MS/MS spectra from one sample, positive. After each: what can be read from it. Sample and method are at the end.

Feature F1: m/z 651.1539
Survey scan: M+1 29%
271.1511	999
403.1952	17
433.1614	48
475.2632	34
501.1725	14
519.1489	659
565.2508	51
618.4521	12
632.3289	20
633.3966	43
Tentative formulas, best first: C27H32NaO17+ (68% of fragment height). Retention 3952 s. Collision energy 35.

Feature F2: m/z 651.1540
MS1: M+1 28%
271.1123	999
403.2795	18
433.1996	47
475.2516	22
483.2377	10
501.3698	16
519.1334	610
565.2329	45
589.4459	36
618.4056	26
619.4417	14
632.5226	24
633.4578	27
Tentative formulas, best first: C29H31O17+ (57% of fragment height). Top candidate: [M+H]+ of C29H30O17. Under C29H31O17+: assigned ions: 519.1334 C21H27O15+, 271.1123 C20H15O+. Retention 3974 s. Collision energy 35.

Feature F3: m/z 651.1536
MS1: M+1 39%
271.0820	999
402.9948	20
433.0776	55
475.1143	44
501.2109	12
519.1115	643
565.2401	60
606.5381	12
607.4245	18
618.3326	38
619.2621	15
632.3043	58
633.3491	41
Mass differences fit C5H8O4 to 519.1115. Tentative formulas, best first: C29H31O17+ (58% of fragment height). Top candidate: [M+H]+ of C29H30O17. Under C29H31O17+: main product ions: 519.1115 C24H23O13+, 433.0776 C20H17O11+, 271.0820 C12H15O7+. Retention 3986 s. Collision energy 35.

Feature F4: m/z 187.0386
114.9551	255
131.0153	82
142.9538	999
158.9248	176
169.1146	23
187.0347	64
Likely inorganic or metal-containing ion. Estimated probability 0.65. The spectrum may be mixed. Retention 3992 s. Collision energy 35.

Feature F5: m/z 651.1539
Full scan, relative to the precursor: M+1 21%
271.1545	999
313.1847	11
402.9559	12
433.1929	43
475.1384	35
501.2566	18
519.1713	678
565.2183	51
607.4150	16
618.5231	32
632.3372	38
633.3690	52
Tentative formulas, best first: C23H32N4O16P+ (69% of fragment height). Retention 3994 s. Collision energy 35.

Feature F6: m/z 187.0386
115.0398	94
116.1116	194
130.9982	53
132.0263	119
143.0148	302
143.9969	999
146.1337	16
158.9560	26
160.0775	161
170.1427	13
Likely inorganic or metal-containing ion. A better scan would help confirm this. Estimated probability 0.78. The spectrum may be mixed. Retention 3995 s. Collision energy 35.

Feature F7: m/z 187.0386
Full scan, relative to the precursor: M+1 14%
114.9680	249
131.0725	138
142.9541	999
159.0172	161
Likely inorganic or metal-containing ion. Estimated probability 0.65. Retention 3995 s. Collision energy 35.

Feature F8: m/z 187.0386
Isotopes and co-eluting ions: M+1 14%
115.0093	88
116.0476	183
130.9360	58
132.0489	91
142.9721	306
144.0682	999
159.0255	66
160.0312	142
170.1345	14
Likely inorganic or metal-containing ion. A better scan would help confirm this. Estimated probability 0.78. Retention 3997 s. Collision energy 35.

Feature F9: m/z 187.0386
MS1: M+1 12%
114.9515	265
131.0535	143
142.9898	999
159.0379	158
Likely inorganic or metal-containing ion. A better scan would help confirm this. Estimated probability 0.78. Retention 3997 s. Collision energy 35.

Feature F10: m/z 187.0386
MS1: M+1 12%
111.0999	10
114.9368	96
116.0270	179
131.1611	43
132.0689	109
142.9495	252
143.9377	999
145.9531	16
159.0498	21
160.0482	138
Likely inorganic or metal-containing ion. A better scan would help confirm this. Estimated probability 0.78. Retention 3998 s. Collision energy 35.

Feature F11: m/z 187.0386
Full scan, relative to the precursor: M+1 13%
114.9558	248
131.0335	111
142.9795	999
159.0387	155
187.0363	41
Likely inorganic or metal-containing ion. Estimated probability 0.65. Retention 3999 s. Collision energy 35.

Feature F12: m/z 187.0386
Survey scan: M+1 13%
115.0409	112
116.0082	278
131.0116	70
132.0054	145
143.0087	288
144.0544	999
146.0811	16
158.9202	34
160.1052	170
Likely inorganic or metal-containing ion. A better scan would help confirm this. Estimated probability 0.78. Retention 4000 s. Collision energy 35.

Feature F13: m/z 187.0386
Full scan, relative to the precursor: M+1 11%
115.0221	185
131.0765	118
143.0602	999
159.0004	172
Likely inorganic or metal-containing ion. A better scan would help confirm this. Estimated probability 0.78. Retention 4001 s. Collision energy 35.

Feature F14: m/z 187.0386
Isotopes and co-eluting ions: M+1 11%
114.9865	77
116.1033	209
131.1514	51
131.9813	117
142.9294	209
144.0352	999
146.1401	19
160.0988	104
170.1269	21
Likely inorganic or metal-containing ion. A better scan would help confirm this. Estimated probability 0.78. Retention 4002 s. Collision energy 35.

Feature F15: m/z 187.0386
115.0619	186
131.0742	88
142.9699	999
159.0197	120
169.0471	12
Likely inorganic or metal-containing ion. A better scan would help confirm this. Estimated probability 0.78. The spectrum may be mixed. Retention 4004 s. Collision energy 35.

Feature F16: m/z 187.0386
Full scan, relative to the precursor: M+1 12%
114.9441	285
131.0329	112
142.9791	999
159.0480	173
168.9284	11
Likely inorganic or metal-containing ion. Estimated probability 0.80. Retention 4006 s. Collision energy 35.

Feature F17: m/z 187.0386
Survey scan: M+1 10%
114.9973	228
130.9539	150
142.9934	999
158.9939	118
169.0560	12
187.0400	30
Likely inorganic or metal-containing ion. A better scan would help confirm this. Estimated probability 0.78. Retention 4008 s. Collision energy 35.

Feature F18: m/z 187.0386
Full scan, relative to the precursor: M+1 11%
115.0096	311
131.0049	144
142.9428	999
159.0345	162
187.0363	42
Likely inorganic or metal-containing ion. A better scan would help confirm this. Estimated probability 0.78. Retention 4010 s. Collision energy 35.

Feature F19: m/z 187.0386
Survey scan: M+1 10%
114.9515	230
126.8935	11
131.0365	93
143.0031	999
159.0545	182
Likely inorganic or metal-containing ion. A better scan would help confirm this. Estimated probability 0.78. Retention 4012 s. Collision energy 35.

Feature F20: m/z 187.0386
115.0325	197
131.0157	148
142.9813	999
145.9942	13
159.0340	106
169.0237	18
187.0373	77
Likely inorganic or metal-containing ion. A better scan would help confirm this. Estimated probability 0.78. The spectrum may be mixed. Retention 4013 s. Collision energy 35.

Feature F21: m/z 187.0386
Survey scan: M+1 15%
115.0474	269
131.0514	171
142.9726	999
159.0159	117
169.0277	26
Likely inorganic or metal-containing ion. A better scan would help confirm this. Estimated probability 0.78. Retention 4015 s. Collision energy 35.

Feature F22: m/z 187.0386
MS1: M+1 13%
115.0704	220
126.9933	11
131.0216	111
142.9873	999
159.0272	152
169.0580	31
Likely inorganic or metal-containing ion. A better scan would help confirm this. Estimated probability 0.78. Retention 4017 s. Collision energy 35.

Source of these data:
Listed for the study as a whole: Petroselinum crispum, blank sample
MS platform: LTQ-FT (Thermo Fisher Scientific)
Sample: tissue: shoot; treatment: cultivation shelf grown, 15N labeled; cultivar: Paramount
Dataset: LC-MS analysis of parsley
Repository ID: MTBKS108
